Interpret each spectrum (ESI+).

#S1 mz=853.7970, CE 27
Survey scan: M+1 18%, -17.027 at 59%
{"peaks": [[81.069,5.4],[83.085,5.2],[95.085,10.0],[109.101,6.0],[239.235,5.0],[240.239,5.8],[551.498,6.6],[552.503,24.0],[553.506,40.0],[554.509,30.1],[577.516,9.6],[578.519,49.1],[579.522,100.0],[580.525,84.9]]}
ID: Low-mass fragments fit 109.101 C8H13+, 95.085 C7H11+, 83.085 C6H11+, 81.069 C6H9+. Formula: undetermined. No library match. Elutes at 905 s.

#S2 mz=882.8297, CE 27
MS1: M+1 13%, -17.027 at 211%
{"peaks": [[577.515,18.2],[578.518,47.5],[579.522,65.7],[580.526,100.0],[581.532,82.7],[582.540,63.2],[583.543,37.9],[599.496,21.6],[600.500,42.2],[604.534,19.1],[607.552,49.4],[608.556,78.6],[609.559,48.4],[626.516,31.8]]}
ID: Formula: undetermined. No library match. Elutes at 923 s.

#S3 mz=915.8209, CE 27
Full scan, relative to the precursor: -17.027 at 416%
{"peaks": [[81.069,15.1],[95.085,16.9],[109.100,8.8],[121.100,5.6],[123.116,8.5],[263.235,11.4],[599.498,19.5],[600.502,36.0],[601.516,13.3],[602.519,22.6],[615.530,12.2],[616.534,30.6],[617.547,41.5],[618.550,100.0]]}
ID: The ion is C58H108NO6+. The selected precursor is its M+1 isotope peak. Elutes at 908 s.

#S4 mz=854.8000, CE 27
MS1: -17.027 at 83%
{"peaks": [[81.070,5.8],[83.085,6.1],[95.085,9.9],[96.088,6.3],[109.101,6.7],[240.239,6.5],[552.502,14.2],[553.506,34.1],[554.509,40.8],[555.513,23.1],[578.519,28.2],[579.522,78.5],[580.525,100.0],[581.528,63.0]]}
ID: Low-mass fragments fit 109.101 C8H13+, 95.085 C7H11+, 83.085 C6H11+, 81.070 C6H9+. Formula: undetermined. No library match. Elutes at 906 s.

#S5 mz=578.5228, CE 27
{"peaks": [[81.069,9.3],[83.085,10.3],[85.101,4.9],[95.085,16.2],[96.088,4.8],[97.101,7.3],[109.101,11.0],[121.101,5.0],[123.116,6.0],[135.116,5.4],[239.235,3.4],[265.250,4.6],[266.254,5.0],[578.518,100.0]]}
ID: Tentative composition C37H69O4+. Elutes at 905 s.

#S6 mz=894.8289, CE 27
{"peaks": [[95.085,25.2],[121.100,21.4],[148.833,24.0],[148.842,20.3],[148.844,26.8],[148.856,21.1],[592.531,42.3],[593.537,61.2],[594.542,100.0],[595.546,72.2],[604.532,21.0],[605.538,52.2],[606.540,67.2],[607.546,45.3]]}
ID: Low-mass fragments fit 121.100 C9H13+, 95.085 C7H11+. Formula: undetermined. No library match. Elutes at 917 s.

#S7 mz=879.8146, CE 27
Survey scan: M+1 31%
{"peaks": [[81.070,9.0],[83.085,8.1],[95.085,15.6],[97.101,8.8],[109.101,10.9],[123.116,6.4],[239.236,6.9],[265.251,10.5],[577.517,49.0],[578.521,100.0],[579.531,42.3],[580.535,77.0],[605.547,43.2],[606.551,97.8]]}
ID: Tentative composition C54H107N2O6+. Another ion of the same compound would help confirm this. Elutes at 921 s.

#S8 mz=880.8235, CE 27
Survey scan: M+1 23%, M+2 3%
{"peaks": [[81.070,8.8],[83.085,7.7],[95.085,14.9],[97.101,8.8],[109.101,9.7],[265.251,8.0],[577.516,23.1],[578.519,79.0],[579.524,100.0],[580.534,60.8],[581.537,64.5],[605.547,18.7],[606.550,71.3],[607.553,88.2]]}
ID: The ion is C55H108NO6+. The selected precursor is its M+2 isotope peak. Elutes at 921 s.

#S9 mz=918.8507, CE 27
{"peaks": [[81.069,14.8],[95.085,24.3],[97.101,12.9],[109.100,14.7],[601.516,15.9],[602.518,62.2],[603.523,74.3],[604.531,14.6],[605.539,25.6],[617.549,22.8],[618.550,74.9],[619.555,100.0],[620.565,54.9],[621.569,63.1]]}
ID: The ion is C58H112NO6+. Elutes at 914 s.

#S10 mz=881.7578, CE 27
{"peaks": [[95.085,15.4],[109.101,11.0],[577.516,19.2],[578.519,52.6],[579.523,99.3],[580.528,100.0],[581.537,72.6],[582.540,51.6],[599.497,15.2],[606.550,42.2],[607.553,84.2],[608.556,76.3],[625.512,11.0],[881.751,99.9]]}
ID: The ion is C55H102NaO6+. A better scan would help confirm this. The spectrum may be mixed. Elutes at 926 s.

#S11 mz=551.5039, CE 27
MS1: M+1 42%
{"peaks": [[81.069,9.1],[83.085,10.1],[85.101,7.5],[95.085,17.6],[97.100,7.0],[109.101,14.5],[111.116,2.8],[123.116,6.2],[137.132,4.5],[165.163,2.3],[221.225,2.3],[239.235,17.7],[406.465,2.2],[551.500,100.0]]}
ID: The ion is C35H67O4+. Confidence 1.00. Elutes at 906 s.
Annotated peaks: 81.069 C6H9+ | 83.085 C6H11+ | 85.101 C6H13+ | 95.085 C7H11+ | 97.100 C7H13+ | 109.101 C8H13+ | 111.116 C8H15+ | 123.116 C9H15+ | 137.132 C10H17+ | 165.163 C12H21+ | 221.225 C16H29+ | 239.235 C16H31O+ | 551.500 C35H67O4+ (precursor)

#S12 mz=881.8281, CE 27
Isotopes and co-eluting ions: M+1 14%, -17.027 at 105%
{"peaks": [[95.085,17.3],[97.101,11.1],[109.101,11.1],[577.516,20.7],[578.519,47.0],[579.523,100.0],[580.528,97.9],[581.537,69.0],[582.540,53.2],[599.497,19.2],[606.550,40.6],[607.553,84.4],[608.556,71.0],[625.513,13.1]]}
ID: Low-mass fragments fit 109.101 C8H13+, 97.101 C7H13+, 95.085 C7H11+. Formula: undetermined. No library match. Elutes at 922 s.

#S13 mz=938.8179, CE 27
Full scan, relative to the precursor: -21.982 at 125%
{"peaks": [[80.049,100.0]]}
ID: Tentative composition C60H108NO6+. A better scan would help confirm this. Confidence 0.77. Elutes at 906 s.

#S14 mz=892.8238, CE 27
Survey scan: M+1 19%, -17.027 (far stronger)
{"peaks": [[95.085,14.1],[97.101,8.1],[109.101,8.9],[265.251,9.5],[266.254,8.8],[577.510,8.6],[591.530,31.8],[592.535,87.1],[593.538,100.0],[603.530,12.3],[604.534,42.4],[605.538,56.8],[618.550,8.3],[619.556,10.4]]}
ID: The ion is C56H108NO6+. The selected precursor is its M+2 isotope peak. Elutes at 914 s.

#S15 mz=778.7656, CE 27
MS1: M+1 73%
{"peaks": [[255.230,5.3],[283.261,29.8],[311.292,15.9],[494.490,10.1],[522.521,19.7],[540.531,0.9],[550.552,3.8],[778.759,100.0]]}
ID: Tentative composition C50H100NO4+. Confidence 0.53. Elutes at 926 s.
Annotated peaks: 255.230 C16H31O2+ | 283.261 C18H35O2+ | 311.292 C20H39O2+ | 494.490 C32H64NO2+ | 522.521 C34H68NO2+ | 550.552 C36H72NO2+ | 778.759 C50H100NO4+ (precursor)

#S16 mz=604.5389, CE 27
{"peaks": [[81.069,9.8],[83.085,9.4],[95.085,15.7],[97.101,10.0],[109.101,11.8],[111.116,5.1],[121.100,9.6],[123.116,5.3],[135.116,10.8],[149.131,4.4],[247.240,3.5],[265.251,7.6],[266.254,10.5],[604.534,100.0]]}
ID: Tentative composition C39H71O4+. Elutes at 915 s.

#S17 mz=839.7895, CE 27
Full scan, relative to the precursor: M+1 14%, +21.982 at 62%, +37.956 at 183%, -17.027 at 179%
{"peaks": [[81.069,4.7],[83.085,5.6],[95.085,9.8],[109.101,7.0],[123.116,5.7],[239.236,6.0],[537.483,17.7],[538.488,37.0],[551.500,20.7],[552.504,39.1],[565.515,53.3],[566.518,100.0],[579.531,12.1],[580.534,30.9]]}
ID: The ion is C52H104NO6+. The selected precursor is its M+1 isotope peak. Elutes at 918 s.

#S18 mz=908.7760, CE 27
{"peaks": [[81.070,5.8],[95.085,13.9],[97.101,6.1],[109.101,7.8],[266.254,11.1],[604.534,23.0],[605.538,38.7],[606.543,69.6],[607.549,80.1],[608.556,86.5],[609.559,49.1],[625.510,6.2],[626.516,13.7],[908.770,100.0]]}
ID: Tentative composition C57H104NaO6+. The selected precursor is its M+1 isotope peak. The spectrum may be mixed. Elutes at 923 s.

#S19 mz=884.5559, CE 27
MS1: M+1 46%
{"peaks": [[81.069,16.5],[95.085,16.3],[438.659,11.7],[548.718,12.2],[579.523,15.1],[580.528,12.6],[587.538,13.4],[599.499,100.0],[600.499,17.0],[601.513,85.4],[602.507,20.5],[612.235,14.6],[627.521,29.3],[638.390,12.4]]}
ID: Low-mass fragments fit 95.085 C7H11+, 81.069 C6H9+. Formula: undetermined. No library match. Elutes at 916 s.

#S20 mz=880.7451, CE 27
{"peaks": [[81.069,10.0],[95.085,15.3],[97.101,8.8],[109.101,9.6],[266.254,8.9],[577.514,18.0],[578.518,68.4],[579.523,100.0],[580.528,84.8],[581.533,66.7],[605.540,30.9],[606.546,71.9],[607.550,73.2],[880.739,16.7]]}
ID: Low-mass fragments fit 109.101 C8H13+, 97.101 C7H13+, 95.085 C7H11+, 81.069 C6H9+. Formula: undetermined. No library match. The spectrum may be mixed. Elutes at 919 s.

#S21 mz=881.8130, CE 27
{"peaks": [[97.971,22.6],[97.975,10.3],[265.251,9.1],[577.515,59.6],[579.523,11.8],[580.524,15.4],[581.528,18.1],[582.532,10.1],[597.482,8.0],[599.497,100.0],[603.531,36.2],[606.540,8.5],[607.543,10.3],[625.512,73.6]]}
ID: Formula: undetermined. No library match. The spectrum may be mixed. Elutes at 915 s.

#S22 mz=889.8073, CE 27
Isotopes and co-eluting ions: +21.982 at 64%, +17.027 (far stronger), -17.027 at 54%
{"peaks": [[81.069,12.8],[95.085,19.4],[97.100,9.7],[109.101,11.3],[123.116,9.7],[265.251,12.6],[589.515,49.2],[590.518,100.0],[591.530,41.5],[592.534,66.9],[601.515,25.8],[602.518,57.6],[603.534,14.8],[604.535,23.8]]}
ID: The ion is C56H106NO6+. The selected precursor is its M+1 isotope peak. Elutes at 925 s.

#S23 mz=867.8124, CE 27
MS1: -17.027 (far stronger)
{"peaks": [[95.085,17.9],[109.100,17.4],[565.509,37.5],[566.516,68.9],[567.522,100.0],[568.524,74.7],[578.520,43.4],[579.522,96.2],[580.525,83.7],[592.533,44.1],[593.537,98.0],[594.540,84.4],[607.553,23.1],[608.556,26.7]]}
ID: Low-mass fragments fit 109.100 C8H13+, 95.085 C7H11+. Formula: undetermined. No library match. Elutes at 915 s.

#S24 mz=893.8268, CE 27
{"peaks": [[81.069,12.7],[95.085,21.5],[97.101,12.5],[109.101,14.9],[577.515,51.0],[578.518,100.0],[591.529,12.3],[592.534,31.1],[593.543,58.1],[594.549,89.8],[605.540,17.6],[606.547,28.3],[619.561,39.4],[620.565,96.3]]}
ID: Low-mass fragments fit 109.101 C8H13+, 97.101 C7H13+, 95.085 C7H11+, 81.069 C6H9+. Formula: undetermined. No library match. Elutes at 925 s.

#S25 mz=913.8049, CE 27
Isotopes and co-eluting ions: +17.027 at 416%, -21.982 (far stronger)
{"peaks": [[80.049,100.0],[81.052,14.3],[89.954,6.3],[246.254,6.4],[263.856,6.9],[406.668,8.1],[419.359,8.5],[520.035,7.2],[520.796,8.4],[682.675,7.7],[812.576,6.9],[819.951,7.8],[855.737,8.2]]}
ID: Tentative composition C58H106NO6+. The selected precursor is its M+1 isotope peak. Confidence 0.82. Elutes at 917 s.

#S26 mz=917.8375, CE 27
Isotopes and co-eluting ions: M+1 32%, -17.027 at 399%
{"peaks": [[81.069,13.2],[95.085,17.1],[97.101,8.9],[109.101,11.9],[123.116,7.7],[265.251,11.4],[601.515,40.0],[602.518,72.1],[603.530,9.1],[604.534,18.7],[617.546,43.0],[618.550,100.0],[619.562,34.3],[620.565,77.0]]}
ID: The ion is C58H110NO6+. The selected precursor is its M+1 isotope peak. Elutes at 921 s.

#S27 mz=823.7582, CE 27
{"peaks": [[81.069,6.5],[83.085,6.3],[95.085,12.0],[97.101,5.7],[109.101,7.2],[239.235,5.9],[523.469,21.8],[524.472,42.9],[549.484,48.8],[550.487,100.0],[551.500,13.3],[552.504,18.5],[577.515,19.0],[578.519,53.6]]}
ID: Tentative composition C51H100NO6+. The selected precursor is its M+1 isotope peak. Elutes at 916 s.

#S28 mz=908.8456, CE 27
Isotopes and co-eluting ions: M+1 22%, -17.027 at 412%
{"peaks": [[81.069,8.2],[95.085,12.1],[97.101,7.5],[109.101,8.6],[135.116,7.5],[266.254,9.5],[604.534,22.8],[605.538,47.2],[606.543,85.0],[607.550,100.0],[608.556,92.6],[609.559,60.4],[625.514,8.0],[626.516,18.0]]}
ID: Low-mass fragments fit 135.116 C10H15+, 109.101 C8H13+, 97.101 C7H13+, 95.085 C7H11+, 81.069 C6H9+. Formula: undetermined. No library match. Elutes at 925 s.

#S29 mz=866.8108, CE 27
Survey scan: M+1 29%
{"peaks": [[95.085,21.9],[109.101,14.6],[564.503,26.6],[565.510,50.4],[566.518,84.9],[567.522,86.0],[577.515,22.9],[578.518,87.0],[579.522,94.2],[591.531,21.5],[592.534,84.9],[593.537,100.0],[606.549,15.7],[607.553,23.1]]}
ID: Low-mass fragments fit 109.101 C8H13+, 95.085 C7H11+. Formula: undetermined. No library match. Elutes at 913 s.

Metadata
Organism: Helicoverpa armigera
MS platform: Thermo Fusion Tribrid Orbitrap
Method: positive mode
Time: late response (48 h)
Medium: artificial diet
Treatment: artificial diet (control)
Material: whole larvae
This injection: sample source: Late
Title: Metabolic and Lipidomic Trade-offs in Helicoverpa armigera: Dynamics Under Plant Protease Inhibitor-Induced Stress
